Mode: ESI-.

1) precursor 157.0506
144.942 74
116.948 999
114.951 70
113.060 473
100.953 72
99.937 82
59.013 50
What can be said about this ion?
Likely formula C7H10O4 ([M-H]-, ion C7H9O4-). Some main peaks are unassigned, so the spectrum may be mixed.

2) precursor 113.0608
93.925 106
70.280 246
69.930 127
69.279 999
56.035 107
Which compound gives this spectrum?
Composition C6H9O2-; not identified further. Some main peaks are unassigned, so the spectrum may be mixed.

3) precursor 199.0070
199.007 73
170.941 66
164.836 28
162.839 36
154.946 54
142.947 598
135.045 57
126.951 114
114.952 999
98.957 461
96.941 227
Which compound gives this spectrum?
Likely inorganic or metal-containing ion. Confidence 0.80.

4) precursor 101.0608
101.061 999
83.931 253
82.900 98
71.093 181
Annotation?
Composition C5H9O2-; not identified further.

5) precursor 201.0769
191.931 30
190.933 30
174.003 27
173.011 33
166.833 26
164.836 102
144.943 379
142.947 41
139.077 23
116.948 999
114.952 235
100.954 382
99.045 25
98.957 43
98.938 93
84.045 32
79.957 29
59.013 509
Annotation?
Likely formula C9H14O5 ([M-H]-, ion C9H13O5-). Some main peaks are unassigned, so the spectrum may be mixed.

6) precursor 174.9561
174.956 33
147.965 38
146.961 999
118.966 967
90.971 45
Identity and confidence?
Likely calcium adduct ion: CaC3H3O6-. Confidence 0.89.

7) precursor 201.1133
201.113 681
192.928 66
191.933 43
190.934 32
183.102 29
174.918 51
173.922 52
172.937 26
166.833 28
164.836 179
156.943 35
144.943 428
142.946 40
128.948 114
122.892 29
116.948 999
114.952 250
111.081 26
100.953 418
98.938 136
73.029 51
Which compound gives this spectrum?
Composition C10H17O4-; not identified further. Some main peaks are unassigned, so the spectrum may be mixed.

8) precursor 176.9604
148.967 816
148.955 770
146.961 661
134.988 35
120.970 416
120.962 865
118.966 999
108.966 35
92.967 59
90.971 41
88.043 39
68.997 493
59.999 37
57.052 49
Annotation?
Likely inorganic or metal-containing ion. Confidence 0.80.

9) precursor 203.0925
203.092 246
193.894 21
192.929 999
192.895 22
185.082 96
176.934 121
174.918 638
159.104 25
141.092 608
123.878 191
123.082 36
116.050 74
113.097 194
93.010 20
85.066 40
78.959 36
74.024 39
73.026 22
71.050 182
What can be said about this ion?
Ion formula probably C9H15O5-. This spectrum alone may not be enough to confirm it. Some main peaks are unassigned, so the spectrum may be mixed.

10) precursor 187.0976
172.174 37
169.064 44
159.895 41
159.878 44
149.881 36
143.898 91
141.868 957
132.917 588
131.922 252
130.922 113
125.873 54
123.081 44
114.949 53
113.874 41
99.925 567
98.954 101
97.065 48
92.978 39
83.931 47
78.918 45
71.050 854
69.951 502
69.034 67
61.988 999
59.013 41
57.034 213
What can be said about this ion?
Composition C9H15O4-; not identified further. Some main peaks are unassigned, so the spectrum may be mixed.

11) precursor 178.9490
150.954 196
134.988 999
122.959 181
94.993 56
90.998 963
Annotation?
Likely inorganic or metal-containing ion. Confidence 0.80.

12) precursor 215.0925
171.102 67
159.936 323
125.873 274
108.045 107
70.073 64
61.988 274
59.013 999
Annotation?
Ion formula probably C10H15O5-. Confidence 0.80.
Peaks: 171.102 = C9H15O3- loss of CO2; 59.013 = C2H3O2-

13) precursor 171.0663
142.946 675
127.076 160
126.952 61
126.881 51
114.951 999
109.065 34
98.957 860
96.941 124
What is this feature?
Likely formula C8H12O4 ([M-H]-, ion C8H11O4-). Some main peaks are unassigned, so the spectrum may be mixed.

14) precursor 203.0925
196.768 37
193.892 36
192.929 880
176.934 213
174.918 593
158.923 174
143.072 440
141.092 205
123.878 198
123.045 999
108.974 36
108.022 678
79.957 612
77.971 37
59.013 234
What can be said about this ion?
Composition C9H15O5-; not identified further. Some main peaks are unassigned, so the spectrum may be mixed.

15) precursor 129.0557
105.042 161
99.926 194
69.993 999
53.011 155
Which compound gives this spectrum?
Composition C6H9O3-; not identified further. Some main peaks are unassigned, so the spectrum may be mixed.

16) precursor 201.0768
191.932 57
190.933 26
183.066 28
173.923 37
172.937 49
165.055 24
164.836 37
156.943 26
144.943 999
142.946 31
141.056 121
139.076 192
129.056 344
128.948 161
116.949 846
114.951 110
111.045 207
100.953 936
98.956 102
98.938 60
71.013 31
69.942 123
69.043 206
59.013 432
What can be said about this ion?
Ion formula probably C9H13O5-. Some main peaks are unassigned, so the spectrum may be mixed.

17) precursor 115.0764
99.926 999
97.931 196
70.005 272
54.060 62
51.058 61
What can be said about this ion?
Composition C6H11O2-; not identified further. Some main peaks are unassigned, so the spectrum may be mixed.

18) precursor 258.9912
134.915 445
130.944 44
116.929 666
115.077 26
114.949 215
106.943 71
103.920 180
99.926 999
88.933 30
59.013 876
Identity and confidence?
Likely inorganic or metal-containing ion. Confidence 0.80.

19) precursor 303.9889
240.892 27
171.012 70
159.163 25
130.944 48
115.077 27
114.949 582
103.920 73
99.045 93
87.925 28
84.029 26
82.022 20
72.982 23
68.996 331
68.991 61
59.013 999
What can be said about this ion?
No formula scored well. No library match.
